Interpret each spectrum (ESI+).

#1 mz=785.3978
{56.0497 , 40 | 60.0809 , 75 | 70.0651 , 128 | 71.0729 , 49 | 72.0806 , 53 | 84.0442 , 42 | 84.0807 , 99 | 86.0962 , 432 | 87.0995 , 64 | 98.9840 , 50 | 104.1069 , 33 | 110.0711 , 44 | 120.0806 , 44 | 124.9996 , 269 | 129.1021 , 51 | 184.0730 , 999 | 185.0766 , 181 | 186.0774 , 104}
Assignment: Small ions: 129.1021 C6H13N2O+, 86.0962 C5H12N+, 84.0807 C5H10N+, 72.0806 C4H10N+, 70.0651 C4H8N+, 60.0809 C3H10N+. It comes off at 342 s.

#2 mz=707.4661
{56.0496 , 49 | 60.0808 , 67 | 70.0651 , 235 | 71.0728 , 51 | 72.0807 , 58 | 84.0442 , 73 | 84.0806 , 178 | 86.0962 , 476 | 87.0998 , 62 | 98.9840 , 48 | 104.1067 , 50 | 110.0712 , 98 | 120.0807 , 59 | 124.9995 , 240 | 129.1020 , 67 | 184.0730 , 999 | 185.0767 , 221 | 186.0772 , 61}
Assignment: Small ions: 129.1020 C6H13N2O+, 120.0807 C8H10N+, 110.0712 C5H8N3+, 104.1067 C5H14NO+, 86.0962 C5H12N+, 84.0806 C5H10N+, 84.0442 C4H6NO+, 72.0807 C4H10N+, 70.0651 C4H8N+, 60.0808 C3H10N+. Possible markers: 84.0806 (lysine or pipecolate immonium), 70.0651 (proline immonium). It comes off at 346 s.

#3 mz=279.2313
{55.0543 , 87 C4H7+ | 57.0699 , 102 C4H9+ | 67.0543 , 702 C5H7+ | 69.0698 , 111 C5H9+ | 71.0852 , 132 C5H11+ | 79.0539 , 120 C6H7+ | 81.0697 , 747 C6H9+ | 93.0698 , 166 C7H9+ | 95.0854 , 647 C7H11+ | 107.0853 , 91 C8H11+ | 109.1009 , 249 C8H13+ | 121.1006 , 87 C9H13+ | 123.1164 , 153 C9H15+ | 149.0230 , 999 | 173.0511 , 85 | 201.0464 , 183 | 219.0566 , 964 | 279.2305 , 377 C18H31O2+ precursor}
Assignment: The ion is C18H31O2+. Confidence 0.99. It comes off at 246 s.

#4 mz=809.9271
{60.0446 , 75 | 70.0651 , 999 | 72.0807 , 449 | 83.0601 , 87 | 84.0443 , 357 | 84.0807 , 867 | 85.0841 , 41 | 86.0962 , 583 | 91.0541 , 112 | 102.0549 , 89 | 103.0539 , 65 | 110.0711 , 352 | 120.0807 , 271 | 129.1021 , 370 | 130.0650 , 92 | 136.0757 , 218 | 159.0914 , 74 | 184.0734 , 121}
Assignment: Small ions: 159.0914 C10H11N2+, 136.0757 C8H10NO+, 130.0650 C9H8N+, 129.1021 C6H13N2O+, 120.0807 C8H10N+, 110.0711 C5H8N3+, 103.0539 C8H7+, 102.0549 C4H8NO2+, 91.0541 C7H7+, 86.0962 C5H12N+, 84.0807 C5H10N+, 84.0443 C4H6NO+, 83.0601 C4H7N2+, 72.0807 C4H10N+, 70.0651 C4H8N+, 60.0446 C2H6NO+. Possible markers: 136.0757 (tyrosine immonium), 120.0807 (phenylalanine immonium), 110.0711 (histidine immonium). It comes off at 362 s.

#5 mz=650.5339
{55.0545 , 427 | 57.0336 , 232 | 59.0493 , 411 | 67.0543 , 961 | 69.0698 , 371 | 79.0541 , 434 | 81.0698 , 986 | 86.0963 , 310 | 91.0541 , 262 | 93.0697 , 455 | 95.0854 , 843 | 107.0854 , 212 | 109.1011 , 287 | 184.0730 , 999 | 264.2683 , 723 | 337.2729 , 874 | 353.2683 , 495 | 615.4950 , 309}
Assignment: Small ions: 109.1011 C8H13+, 107.0854 C8H11+, 95.0854 C7H11+, 93.0697 C7H9+, 91.0541 C7H7+, 86.0963 C5H12N+, 81.0698 C6H9+, 79.0541 C6H7+, 69.0698 C5H9+, 67.0543 C5H7+, 59.0493 C3H7O+, 57.0336 C3H5O+, 55.0545 C4H7+. Possible markers: 91.0541 (benzyl or tropylium). It comes off at 231 s.

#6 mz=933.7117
{67.0542 , 273 C5H7+ | 69.0700 , 77 C5H9+ | 79.0540 , 91 C6H7+ | 81.0698 , 240 C6H9+ | 83.0854 , 44 C6H11+ | 91.0540 , 85 C7H7+ | 93.0697 , 109 C7H9+ | 95.0853 , 216 C7H11+ | 105.0698 , 42 C8H9+ | 107.0855 , 59 C8H11+ | 109.1007 , 82 C8H13+ | 119.0855 , 20 C9H11+ | 121.1011 , 37 C9H13+ | 133.1012 , 34 C10H13+ | 195.0999 , 15 | 335.2182 , 183 C18H32NaO4+ | 653.4717 , 102 C39H66NaO6+ | 933.7099 , 999 C57H98NaO8+ precursor}
Assignment: Ion formula probably C57H98NaO8+. It comes off at 306 s.

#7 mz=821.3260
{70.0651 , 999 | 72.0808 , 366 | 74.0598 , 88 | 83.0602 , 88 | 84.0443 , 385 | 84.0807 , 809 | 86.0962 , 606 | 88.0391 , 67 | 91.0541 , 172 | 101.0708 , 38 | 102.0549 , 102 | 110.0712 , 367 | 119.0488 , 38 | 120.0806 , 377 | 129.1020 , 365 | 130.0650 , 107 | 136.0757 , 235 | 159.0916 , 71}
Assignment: Small ions: 159.0916 C10H11N2+, 136.0757 C8H10NO+, 130.0650 C9H8N+, 129.1020 C6H13N2O+, 120.0806 C8H10N+, 110.0712 C5H8N3+, 102.0549 C4H8NO2+, 91.0541 C7H7+, 88.0391 C3H6NO2+, 86.0962 C5H12N+, 84.0807 C5H10N+, 84.0443 C4H6NO+, 83.0602 C4H7N2+, 74.0598 C3H8NO+, 72.0808 C4H10N+, 70.0651 C4H8N+. Possible markers: 136.0757 (tyrosine immonium), 120.0806 (phenylalanine immonium), 110.0712 (histidine immonium). It comes off at 361 s.

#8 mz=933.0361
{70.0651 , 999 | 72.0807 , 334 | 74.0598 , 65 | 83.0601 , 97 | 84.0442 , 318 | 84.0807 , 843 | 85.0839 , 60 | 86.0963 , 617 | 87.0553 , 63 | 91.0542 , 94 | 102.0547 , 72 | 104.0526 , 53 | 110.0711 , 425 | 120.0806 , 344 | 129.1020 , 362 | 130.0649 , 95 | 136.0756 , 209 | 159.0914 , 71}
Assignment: Small ions: 159.0914 C10H11N2+, 136.0756 C8H10NO+, 130.0649 C9H8N+, 129.1020 C6H13N2O+, 120.0806 C8H10N+, 110.0711 C5H8N3+, 102.0547 C4H8NO2+, 91.0542 C7H7+, 87.0553 C3H7N2O+, 86.0963 C5H12N+, 84.0807 C5H10N+, 84.0442 C4H6NO+, 83.0601 C4H7N2+, 74.0598 C3H8NO+, 72.0807 C4H10N+, 70.0651 C4H8N+. Possible markers: 136.0756 (tyrosine immonium), 120.0806 (phenylalanine immonium), 110.0711 (histidine immonium). It comes off at 354 s.

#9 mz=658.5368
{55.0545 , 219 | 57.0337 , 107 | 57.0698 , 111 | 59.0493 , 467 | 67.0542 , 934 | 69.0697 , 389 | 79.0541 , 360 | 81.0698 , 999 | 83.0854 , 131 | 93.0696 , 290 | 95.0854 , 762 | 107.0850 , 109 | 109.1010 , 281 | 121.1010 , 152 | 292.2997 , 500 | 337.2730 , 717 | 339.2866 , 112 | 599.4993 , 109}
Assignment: Small ions: 121.1010 C9H13+, 109.1010 C8H13+, 107.0850 C8H11+, 95.0854 C7H11+, 93.0696 C7H9+, 83.0854 C6H11+, 81.0698 C6H9+, 79.0541 C6H7+, 69.0697 C5H9+, 67.0542 C5H7+, 59.0493 C3H7O+, 57.0698 C4H9+, 57.0337 C3H5O+, 55.0545 C4H7+. Ranked ion formulas (unconfirmed): C41H72NO5+ (94% of fragment height). It comes off at 255 s.

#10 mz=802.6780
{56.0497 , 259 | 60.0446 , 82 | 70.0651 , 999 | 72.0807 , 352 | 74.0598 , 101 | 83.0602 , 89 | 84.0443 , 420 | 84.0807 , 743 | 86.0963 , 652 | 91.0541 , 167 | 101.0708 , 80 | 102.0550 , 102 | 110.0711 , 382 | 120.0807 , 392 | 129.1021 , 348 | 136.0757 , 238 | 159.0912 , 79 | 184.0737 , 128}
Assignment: Small ions: 159.0912 C10H11N2+, 136.0757 C8H10NO+, 129.1021 C6H13N2O+, 120.0807 C8H10N+, 110.0711 C5H8N3+, 102.0550 C4H8NO2+, 101.0708 C4H9N2O+, 91.0541 C7H7+, 86.0963 C5H12N+, 84.0807 C5H10N+, 84.0443 C4H6NO+, 83.0602 C4H7N2+, 74.0598 C3H8NO+, 72.0807 C4H10N+, 70.0651 C4H8N+, 60.0446 C2H6NO+, 56.0497 C3H6N+. Possible markers: 136.0757 (tyrosine immonium), 120.0807 (phenylalanine immonium), 110.0711 (histidine immonium). It comes off at 361 s.

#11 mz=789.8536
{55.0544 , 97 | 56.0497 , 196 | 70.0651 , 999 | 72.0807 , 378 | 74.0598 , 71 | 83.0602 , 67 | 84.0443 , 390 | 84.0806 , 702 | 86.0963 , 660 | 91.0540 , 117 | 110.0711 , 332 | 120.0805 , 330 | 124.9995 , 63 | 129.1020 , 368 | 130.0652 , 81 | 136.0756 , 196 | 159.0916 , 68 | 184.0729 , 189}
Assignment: Small ions: 159.0916 C10H11N2+, 136.0756 C8H10NO+, 130.0652 C9H8N+, 129.1020 C6H13N2O+, 120.0805 C8H10N+, 110.0711 C5H8N3+, 91.0540 C7H7+, 86.0963 C5H12N+, 84.0806 C5H10N+, 84.0443 C4H6NO+, 83.0602 C4H7N2+, 74.0598 C3H8NO+, 72.0807 C4H10N+, 70.0651 C4H8N+, 56.0497 C3H6N+, 55.0544 C4H7+. Possible markers: 136.0756 (tyrosine immonium), 120.0805 (phenylalanine immonium), 110.0711 (histidine immonium). It comes off at 358 s.

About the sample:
Source: Mus musculus
Acquired on: Q Exactive
Study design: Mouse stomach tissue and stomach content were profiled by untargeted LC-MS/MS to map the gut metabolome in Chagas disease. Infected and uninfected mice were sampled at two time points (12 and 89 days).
Stomach position: right
Method: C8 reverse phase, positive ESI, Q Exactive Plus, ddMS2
Health: Chagas disease (infected)
Time: 12 days
Material: stomach tissue
Dataset: Mice GIMap Stomach Positive
